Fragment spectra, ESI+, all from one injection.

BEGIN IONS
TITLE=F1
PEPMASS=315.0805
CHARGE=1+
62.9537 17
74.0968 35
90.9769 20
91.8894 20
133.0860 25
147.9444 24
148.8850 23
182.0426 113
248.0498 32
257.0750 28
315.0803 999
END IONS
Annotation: [M+Na]+ of C10H16N2O8; best candidate, uncertain: EDTA, O=C(O)CN(CCN(CC(=O)O)CC(=O)O)CC(=O)O. Estimated probability 0.62. RT = 2.7 min.
Peak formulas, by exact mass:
- 315.0803 C10H16N2NaO8+ (precursor)
- 257.0750 C8H14N2NaO6+ (C2H2O2 lost)
- 182.0426 C6H9NNaO4+
- 133.0860 C6H13O3+
- 74.0968 C4H12N+
Possible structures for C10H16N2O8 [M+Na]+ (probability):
- EDTA, O=C(O)CN(CCN(CC(=O)O)CC(=O)O)CC(=O)O 0.62
- none of these 0.38

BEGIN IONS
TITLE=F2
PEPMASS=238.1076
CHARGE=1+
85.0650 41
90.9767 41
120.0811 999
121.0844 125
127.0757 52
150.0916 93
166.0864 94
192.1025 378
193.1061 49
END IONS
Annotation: [M+H]+ of C12H15NO4; best candidate, uncertain: N-lactoyl-phenylalanine, CC(O)C(=O)NC(Cc1ccccc1)C(=O)O. Estimated probability 0.58. RT = 2.7 min.
Peak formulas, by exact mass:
- 192.1025 C11H14NO2+ (CH2O2 lost)
- 166.0864 C9H12NO2+ (C3H4O2 lost)
- 150.0916 C9H12NO+ (C3H4O3 lost)
- 127.0757 C7H11O2+
- 120.0811 C8H10N+
- 85.0650 C5H9O+
Possible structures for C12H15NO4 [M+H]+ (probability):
- N-lactoyl-phenylalanine, CC(O)C(=O)NC(Cc1ccccc1)C(=O)O 0.58
- 3-hydroxypropionyl phenylalanine, O=C(CCO)NC(Cc1ccccc1)C(=O)O 0.07
- none of these 0.35

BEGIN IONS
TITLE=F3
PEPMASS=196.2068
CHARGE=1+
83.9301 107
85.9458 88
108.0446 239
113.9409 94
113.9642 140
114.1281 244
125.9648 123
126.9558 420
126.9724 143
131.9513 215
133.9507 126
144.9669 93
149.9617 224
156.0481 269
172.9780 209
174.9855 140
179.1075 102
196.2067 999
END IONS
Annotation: Best ion formula, uncertain: C13H26N+. This scan alone may not settle the call. Some main peaks are unassigned, so the spectrum may be mixed. RT = 2.8 min

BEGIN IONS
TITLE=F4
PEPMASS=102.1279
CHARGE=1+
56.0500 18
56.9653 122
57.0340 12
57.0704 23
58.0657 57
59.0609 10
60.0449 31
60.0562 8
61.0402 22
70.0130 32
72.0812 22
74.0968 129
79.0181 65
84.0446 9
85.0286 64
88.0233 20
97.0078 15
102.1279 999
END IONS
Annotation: Likely formula C6H15N ([M+H]+, ion C6H16N+). RT = 2.8 min

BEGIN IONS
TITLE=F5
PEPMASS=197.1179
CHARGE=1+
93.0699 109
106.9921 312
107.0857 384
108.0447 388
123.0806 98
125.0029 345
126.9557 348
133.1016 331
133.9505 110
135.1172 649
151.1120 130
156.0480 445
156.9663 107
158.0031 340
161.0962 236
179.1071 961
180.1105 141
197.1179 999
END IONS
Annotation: Likely Loliolide, CC1(C)CC(O)CC2(C)OC(=O)C=C12 (C11H16O3, [M+H]+). Estimated probability 0.70. RT = 2.8 min.
Peak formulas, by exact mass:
- 197.1179 C11H17O3+ (precursor)
- 179.1071 C11H15O2+ (H2O lost)
- 161.0962 C11H13O+ (2 H2O lost)
- 151.1120 C10H15O+ (CH2O2 lost)
- 135.1172 C10H15+ (CH2O3 lost)
- 133.1016 C10H13+ (CH2O2 + H2O lost)
- 123.0806 C8H11O+ (C3H6O2 lost)
- 107.0857 C8H11+ (C3H6O3 lost)
- 93.0699 C7H9+
Possible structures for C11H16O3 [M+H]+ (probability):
- Loliolide, CC1(C)CC(O)CC2(C)OC(=O)C=C12 0.70
- 8-hydroxy-5,5-dimethyl-4-oxatricyclo[5.2.1.02,6]decan-3-one, CC1(C)OC(=O)C2C3CC(O)C(C3)C21 0.04
- none of these 0.26

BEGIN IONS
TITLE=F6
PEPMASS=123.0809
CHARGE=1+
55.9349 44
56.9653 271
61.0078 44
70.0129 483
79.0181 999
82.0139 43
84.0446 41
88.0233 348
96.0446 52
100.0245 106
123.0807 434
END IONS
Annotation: Likely formula C8H10O ([M+H]+, ion C8H11O+). RT = 2.8 min

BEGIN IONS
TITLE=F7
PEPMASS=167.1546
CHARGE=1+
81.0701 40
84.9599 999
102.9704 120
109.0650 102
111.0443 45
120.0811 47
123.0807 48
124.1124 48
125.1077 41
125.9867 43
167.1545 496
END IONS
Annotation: Best ion formula, uncertain: C10H19N2+. The call may need more than this one scan. Some main peaks are unassigned, so the spectrum may be mixed. RT = 2.8 min

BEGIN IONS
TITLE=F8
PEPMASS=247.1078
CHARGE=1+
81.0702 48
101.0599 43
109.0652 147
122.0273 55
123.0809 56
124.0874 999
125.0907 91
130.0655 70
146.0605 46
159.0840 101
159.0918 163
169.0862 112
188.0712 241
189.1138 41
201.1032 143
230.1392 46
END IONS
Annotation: Likely formula C13H14N2O3 ([M+H]+, ion C13H15N2O3+). RT = 2.8 min

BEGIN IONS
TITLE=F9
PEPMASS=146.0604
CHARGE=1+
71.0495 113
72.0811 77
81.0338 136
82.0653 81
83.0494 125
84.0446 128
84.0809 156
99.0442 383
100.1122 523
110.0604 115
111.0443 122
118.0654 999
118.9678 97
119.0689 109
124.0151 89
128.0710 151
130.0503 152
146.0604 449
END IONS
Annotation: The ion is C9H8NO+. RT = 2.9 min

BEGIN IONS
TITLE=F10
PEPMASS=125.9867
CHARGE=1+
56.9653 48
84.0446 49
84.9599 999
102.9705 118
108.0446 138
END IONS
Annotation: Reads as calcium adduct ion (CaC3H4NO2+). Estimated probability 0.65. RT = 2.9 min

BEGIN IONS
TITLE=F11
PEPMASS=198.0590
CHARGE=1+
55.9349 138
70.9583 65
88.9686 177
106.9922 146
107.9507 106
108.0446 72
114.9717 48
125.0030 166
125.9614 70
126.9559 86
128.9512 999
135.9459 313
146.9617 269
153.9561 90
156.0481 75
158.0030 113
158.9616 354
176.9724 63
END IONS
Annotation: Best ion formula, uncertain: C9H12NO2S+. Some main peaks are unassigned, so the spectrum may be mixed. RT = 2.9 min

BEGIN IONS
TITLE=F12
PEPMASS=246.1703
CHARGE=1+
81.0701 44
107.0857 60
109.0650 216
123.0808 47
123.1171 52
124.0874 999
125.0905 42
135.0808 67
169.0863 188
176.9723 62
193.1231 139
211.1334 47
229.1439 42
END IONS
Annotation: Likely formula C12H20O4 ([M+NH4]+, ion C12H24NO4+). RT = 2.9 min

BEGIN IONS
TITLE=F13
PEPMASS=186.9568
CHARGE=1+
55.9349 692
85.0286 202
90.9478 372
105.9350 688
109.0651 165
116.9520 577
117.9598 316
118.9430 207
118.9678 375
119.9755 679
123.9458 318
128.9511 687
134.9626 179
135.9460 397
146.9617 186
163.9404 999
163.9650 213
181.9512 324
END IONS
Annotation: Reads as inorganic or metal-containing ion. Estimated probability 0.80. RT = 2.9 min

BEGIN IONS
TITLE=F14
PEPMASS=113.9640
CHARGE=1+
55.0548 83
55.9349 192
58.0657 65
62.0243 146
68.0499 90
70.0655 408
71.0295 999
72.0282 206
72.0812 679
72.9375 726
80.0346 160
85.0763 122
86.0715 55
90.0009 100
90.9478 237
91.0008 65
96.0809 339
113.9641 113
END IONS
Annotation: Reads as iron adduct ion (FeC2H4NO+). This scan alone may not settle the call. Estimated probability 0.95. RT = 2.9 min

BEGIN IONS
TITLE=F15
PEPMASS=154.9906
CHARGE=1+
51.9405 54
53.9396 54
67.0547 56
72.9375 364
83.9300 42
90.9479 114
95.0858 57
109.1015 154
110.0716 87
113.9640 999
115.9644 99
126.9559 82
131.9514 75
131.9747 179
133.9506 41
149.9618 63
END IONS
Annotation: Reads as iron adduct ion (FeC4H7N2O+). Estimated probability 0.96. RT = 3.0 min

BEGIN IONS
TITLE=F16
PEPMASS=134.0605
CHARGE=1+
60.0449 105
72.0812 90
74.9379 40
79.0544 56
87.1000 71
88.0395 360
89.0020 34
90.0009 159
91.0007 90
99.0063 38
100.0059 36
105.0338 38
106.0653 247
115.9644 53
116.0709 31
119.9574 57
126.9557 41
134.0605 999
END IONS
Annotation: Likely formula C8H7NO ([M+H]+, ion C8H8NO+). RT = 3.0 min

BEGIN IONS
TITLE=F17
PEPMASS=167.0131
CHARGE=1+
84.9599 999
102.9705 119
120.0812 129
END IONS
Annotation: Reads as calcium adduct ion (CaC5H7N2O2+). Estimated probability 0.86. RT = 3.0 min

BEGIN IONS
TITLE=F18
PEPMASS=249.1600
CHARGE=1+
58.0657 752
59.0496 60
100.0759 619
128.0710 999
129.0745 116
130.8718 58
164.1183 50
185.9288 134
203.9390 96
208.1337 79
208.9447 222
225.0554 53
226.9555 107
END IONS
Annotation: Best ion formula, uncertain: C14H21N2O2+. Estimated probability 0.83. RT = 3.0 min.
Peak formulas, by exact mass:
- 208.1337 C12H18NO2+ (C2H3N lost)
- 128.0710 C6H10NO2+
- 100.0759 C5H10NO+
- 59.0496 C3H7O+
- 58.0657 C3H8N+
Possible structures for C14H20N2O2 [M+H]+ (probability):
- 2-[acetyl(ethyl)amino]-N-(2,6-dimethylphenyl)acetamide, CCN(CC(=O)Nc1c(C)cccc1C)C(C)=O 0.08
- CCC(NC(C)=O)C(=O)Nc1c(C)cccc1C (in silico) 0.03
- none of these 0.89

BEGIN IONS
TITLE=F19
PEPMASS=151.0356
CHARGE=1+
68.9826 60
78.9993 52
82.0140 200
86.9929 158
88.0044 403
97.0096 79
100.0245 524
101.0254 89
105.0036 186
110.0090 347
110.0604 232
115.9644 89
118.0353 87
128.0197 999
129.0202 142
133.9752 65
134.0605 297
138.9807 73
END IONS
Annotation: Reads as magnesium adduct ion (MgC5H7N2O2+). This scan alone may not settle the call. Estimated probability 0.77. RT = 3.0 min

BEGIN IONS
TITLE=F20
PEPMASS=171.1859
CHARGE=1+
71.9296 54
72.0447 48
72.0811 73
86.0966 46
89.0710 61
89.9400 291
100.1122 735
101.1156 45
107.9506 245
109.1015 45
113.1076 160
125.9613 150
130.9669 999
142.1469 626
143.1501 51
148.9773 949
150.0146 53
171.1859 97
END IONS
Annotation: The ion is C10H23N2+. This scan alone may not settle the call. Some main peaks are unassigned, so the spectrum may be mixed. RT = 3.0 min

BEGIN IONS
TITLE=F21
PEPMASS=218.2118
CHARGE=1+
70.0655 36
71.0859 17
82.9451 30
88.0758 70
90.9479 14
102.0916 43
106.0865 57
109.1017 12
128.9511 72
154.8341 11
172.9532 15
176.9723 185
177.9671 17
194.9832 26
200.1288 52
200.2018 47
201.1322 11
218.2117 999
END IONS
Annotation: The ion is C12H28NO2+. RT = 3.1 min

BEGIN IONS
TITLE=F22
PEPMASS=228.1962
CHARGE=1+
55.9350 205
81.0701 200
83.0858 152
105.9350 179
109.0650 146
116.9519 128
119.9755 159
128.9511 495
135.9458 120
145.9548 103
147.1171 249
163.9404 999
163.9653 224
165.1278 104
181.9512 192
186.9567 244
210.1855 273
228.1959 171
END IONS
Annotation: Reads as inorganic or metal-containing ion. Estimated probability 0.80. RT = 3.1 min

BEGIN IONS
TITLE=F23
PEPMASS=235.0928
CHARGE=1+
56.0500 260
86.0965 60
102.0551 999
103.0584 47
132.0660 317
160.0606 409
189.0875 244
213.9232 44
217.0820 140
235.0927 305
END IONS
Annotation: Likely Ethylenediaminetriacetic acid, O=C(O)CNCCN(CC(=O)O)CC(=O)O (C8H14N2O6, [M+H]+). Estimated probability 0.71. RT = 3.1 min.
Peak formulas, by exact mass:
- 235.0927 C8H15N2O6+ (precursor)
- 217.0820 C8H13N2O5+ (H2O lost)
- 189.0875 C7H13N2O4+ (CH2O2 lost)
- 160.0606 C6H10NO4+ (piece *CCN(CC(=O)O)CC(=O)O)
- 132.0660 C5H10NO3+
- 102.0551 C4H8NO2+ (piece *CCNCC(=O)O)
- 86.0965 C5H12N+
- 56.0500 C3H6N+
Possible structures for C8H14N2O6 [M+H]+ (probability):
- Ethylenediaminetriacetic acid, O=C(O)CNCCN(CC(=O)O)CC(=O)O 0.71
- none of these 0.29

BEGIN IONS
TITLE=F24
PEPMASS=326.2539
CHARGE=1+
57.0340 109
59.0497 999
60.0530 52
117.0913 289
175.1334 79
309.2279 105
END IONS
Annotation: Likely PPG (5), CC(O)COC(C)COC(C)COC(C)COC(C)CO (C15H32O6, [M+NH4]+). Estimated probability 0.70. RT = 3.1 min.
Peak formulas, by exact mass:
- 309.2279 C15H33O6+ (NH3 lost)
- 175.1334 C9H19O3+
- 117.0913 C6H13O2+
- 59.0497 C3H7O+
- 57.0340 C3H5O+
Possible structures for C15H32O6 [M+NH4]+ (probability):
- PPG (5), CC(O)COC(C)COC(C)COC(C)COC(C)CO 0.70
- OCCCOCCCOCCCOCCCOCCCO 0.09
- CC(O)COCC(C)OC(C)COCC(C)OC(C)CO 0.03
- none of these 0.18

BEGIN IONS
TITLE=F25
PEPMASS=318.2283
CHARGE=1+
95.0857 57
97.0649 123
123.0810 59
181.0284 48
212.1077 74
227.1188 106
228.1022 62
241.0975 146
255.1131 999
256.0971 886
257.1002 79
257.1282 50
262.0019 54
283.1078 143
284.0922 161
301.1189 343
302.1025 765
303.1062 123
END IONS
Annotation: The ion is C16H32NO5+. This scan alone may not settle the call. Some main peaks are unassigned, so the spectrum may be mixed. RT = 3.1 min

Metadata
Sample origin: Homo sapiens
Acquired on: Q Exactive
Study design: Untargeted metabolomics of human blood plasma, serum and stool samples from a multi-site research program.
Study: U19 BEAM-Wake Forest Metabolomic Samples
Tags: Serum, Plasma, Fecal
